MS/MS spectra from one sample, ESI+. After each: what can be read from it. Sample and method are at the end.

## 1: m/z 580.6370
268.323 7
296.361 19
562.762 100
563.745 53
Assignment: Likely inorganic or metal-containing ion. Estimated probability 0.80. Retention time: 5074 s.

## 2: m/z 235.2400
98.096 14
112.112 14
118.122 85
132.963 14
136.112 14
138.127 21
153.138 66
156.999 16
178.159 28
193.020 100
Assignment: Possibly a dimer of the ion at 118.122. Formula: undetermined. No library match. Retention time: 5001 s.

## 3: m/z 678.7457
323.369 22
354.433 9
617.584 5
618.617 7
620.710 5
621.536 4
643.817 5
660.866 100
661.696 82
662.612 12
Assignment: Likely inorganic or metal-containing ion. Estimated probability 0.65. Retention time: 4911 s.

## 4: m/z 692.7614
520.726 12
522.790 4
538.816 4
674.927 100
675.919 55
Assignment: Likely inorganic or metal-containing ion. Estimated probability 0.65. Retention time: 4585 s.

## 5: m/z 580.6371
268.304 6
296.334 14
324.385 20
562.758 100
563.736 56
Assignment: Likely inorganic or metal-containing ion. Estimated probability 0.80. Retention time: 4880 s.

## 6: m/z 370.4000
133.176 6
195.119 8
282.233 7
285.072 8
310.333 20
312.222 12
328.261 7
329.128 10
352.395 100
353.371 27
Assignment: Ion formula probably C24H52NO+. This scan alone may not settle the call. Retention time: 5061 s.

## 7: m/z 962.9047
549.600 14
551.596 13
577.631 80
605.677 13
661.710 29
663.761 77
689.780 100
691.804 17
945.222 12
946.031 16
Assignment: Ion formula probably C61H120NO6+. Retention time: 4441 s.

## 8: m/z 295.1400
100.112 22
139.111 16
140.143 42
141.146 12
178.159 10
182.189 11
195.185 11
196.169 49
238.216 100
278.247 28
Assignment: Low-mass fragments fit 140.143 C9H18N+, 100.112 C6H14N+. Formula: undetermined. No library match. Retention time: 4985 s.

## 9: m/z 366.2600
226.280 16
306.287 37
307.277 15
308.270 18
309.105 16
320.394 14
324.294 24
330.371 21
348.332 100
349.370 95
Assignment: Ion formula probably C21H36NO4+. This scan alone may not settle the call. Some main peaks are unassigned, so the spectrum may be mixed. Retention time: 4560 s.

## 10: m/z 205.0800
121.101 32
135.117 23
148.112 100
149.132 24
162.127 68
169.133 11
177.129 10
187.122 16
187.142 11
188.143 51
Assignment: Formula: undetermined. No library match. Retention time: 4472 s.

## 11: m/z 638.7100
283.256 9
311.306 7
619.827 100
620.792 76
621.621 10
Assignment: Likely inorganic or metal-containing ion. Estimated probability 0.65. Retention time: 4858 s.

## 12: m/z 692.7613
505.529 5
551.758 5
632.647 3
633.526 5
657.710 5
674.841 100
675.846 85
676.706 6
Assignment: Likely inorganic or metal-containing ion. Estimated probability 0.65. Retention time: 4773 s.

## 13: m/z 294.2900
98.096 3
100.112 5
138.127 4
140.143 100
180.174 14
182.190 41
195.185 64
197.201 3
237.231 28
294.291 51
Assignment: Ion C18H36N3+, likely [M+H]+ of C18H35N3; structure open. Estimated probability 0.87. Retention time: 5237 s.
Annotated peaks: m/z 294.291 precursor; m/z 237.231 C15H29N2+; m/z 195.185 C12H23N2+; m/z 182.190 C12H24N+; m/z 180.174 C12H22N+; m/z 140.143 C9H18N+; m/z 138.127 C9H16N+; m/z 100.112 C6H14N+

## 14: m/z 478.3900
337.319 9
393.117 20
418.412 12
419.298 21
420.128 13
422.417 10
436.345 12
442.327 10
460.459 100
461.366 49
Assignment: Losses from the precursor: NH3 to 461.366, C3H6 to 436.345. Formula: undetermined. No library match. Retention time: 5235 s.

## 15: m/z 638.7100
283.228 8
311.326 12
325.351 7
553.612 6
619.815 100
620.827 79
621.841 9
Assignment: Likely inorganic or metal-containing ion. Estimated probability 0.65. Retention time: 4937 s.

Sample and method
Organism: Homo sapiens
MS platform: LTQ Orbitrap Velos
Preparation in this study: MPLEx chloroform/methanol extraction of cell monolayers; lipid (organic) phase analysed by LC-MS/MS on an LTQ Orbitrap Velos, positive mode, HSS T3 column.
Run details: treatment: mock infection; time: 0 h; material: primary human airway epithelial cells; method: lipidomics LC-MS/MS positive mode, HSS T3 column, LTQ Orbitrap Velos
Title: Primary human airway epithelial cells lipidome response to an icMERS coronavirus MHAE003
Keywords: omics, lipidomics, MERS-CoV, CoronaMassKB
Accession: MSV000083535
